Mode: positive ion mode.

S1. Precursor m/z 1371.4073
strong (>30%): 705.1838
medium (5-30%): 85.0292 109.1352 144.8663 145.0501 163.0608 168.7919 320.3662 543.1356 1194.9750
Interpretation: By mass alone: 163.0608 C6H11O5+, 145.0501 C6H9O4+. Retention time: 0.6 min.

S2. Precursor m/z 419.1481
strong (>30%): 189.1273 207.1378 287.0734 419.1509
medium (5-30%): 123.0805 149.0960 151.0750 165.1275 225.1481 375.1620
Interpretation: By mass alone: 165.1275 C11H17O+, 149.0960 C10H13O+, 123.0805 C8H11O+. Retention time: 3.1 min.

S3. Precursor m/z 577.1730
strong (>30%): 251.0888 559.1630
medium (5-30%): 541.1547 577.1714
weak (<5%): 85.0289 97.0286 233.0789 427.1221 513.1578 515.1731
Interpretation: Precursor loses H2O to 559.1630. Retention time: 3.1 min.

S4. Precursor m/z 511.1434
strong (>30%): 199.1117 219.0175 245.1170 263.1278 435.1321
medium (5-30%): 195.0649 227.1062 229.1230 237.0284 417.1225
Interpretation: Not annotated. Retention time: 3.2 min.

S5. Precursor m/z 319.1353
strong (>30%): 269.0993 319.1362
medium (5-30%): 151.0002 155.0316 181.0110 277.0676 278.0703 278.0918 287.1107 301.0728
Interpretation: Precursor loses CH4O to 287.1107. Retention time: 3.2 min.

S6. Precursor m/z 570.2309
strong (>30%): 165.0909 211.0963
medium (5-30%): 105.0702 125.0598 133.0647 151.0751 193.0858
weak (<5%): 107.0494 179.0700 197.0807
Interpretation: Candidate ion formulas, none certain: C23H41NO13P+, score 0.61; C28H37NNaO10+, score 0.37. Assuming C23H41NO13P+: assigned ions: 211.0963 C11H15O4+, 197.0807 C10H13O4+, 193.0858 C11H13O3+, 179.0700 C10H11O3+, 165.0909 C10H13O2+, 151.0751 C9H11O2+, 133.0647 C9H9O+, 125.0598 C7H9O2+, 105.0702 C8H9+. Retention time: 3.2 min.

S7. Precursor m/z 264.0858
strong (>30%): 223.0599 [C11H11O5+ loss of C2H3N]
medium (5-30%): 161.0233 [C9H5O3+] 173.0232 191.0338 [C10H7O4+ loss of C3H7NO] 264.0868 [C13H14NO5+ precursor]
weak (<5%): 135.0439 [C8H7O2+] 163.0392 193.0495 205.0493 209.0441 [C10H9O5+ loss of C3H5N]
Interpretation: Ion formula probably C13H14NO5+. Another ion of the same compound would help confirm this. Estimated probability 0.88. Retention time: 3.3 min.

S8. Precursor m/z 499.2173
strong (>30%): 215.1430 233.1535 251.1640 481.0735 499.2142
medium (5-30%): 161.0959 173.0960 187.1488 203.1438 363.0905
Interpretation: By mass alone: 161.0959 C11H13O+. Retention time: 3.9 min.

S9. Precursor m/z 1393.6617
strong (>30%): 83.0497 [C5H7O+] 85.0290 [C4H5O2+] 97.0289 [C5H5O2+] 111.0443 [C6H7O2+] 115.0392 [C5H7O3+] 129.0547 [C6H9O3+] 157.0496 [C7H9O4+] 175.0603 [C7H11O5+] 225.0757 [C11H13O5+] 239.0909 [C12H15O5+]
Interpretation: Ion formula probably C66H105O31+. Estimated probability 0.70. Retention time: 4.0 min.

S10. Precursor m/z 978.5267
strong (>30%): 85.0289 [C4H5O2+] 97.0288 [C5H5O2+] 115.0392 [C5H7O3+] 145.1009 [C11H13+] 187.1480 [C14H19+] 201.1636 [C15H21+] 203.1429 [C14H19O+]
medium (5-30%): 173.1324 [C13H17+] 467.3140 485.3259 [C30H45O5+]
Interpretation: Tentatively CC1OC(OC2C(OC(=O)C34CCC(C)(C)CC3C3=CCC5C6(C)CC(O)C(OC7OC(CO)C(O)C(O)C7O)C(C)(CO)C6C(O)CC5(C)C3(C)CC4O)OCC(O)C2O)C(O)C(O)C1O or a related isomer (C47H76O20, [M+NH4]+). Likely class: Prenol lipids. Estimated probability 0.52. Retention time: 4.1 min.
Ranked candidates for C47H76O20 [M+NH4]+: 11% CC1OC(OC2C(OC(=O)C34CCC(C)(C)CC3C3=CCC5C6(C)CC(O)C(OC7OC(CO)C(O)C(O)C7O)C(C)(CO)C6C(O)CC5(C)C3(C)CC4O)OCC(O)C2O)C(O)C(O)C1O; 89% not listed

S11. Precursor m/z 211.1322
strong (>30%): 79.0548 [C6H7+] 105.0702 [C8H9+] 125.0599 [C7H9O2+ loss of C5H10O] 133.0648 [C9H9O+ loss of C3H10O2] 151.0755 [C9H11O2+ loss of C3H8O] 165.0909 [C10H13O2+ loss of C2H6O]
medium (5-30%): 81.0341 [C5H5O+] 81.0705 [C6H9+] 107.0495 [C7H7O+] 193.0862
Interpretation: Ion C12H19O3+, likely [M+H]+ of C12H18O3; structure open. Estimated probability 0.85. Retention time: 4.7 min.
Ranked candidates for C12H18O3 [M+H]+: 20% Jasmonic acid, CCC=CCC1C(=O)CCC1CC(=O)O; 3% hex-4-enoyl hex-4-enoate, CC=CCCC(=O)OC(=O)CCC=CC; 77% not listed

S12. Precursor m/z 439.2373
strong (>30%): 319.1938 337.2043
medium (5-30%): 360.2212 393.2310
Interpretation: Candidate ion formulas, none certain: C29H31N2O2+, score 0.90. Top candidate: [M+H]+ of C29H30N2O2. Retention time: 7.6 min.

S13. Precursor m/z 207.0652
strong (>30%): 115.9643 147.0439 [C9H7O2+ loss of C2H4O2] 175.0389 [C10H7O3+ loss of CH4O] 193.0494 [C10H9O4+ loss of CH2] 207.0650 [C11H11O4+ precursor]
medium (5-30%): 91.0546 [C7H7+] 119.0493 [C8H7O+ loss of C3H4O3] 133.9747 165.0544 [C9H9O3+ loss of C2H2O] 165.9908
Interpretation: Ion formula C11H11O4+; adduct and structure open. Estimated probability 1.00. Retention time: 14.2 min.

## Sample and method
Organism or sample type: Stachytarpheta cayennensis
MS platform: Q Exactive
Method: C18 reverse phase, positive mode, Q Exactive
Extract: methanol-water (4:1)
Latitude and longitude as deposited: 21.63 N, 158.04 W
Material: plant
Study: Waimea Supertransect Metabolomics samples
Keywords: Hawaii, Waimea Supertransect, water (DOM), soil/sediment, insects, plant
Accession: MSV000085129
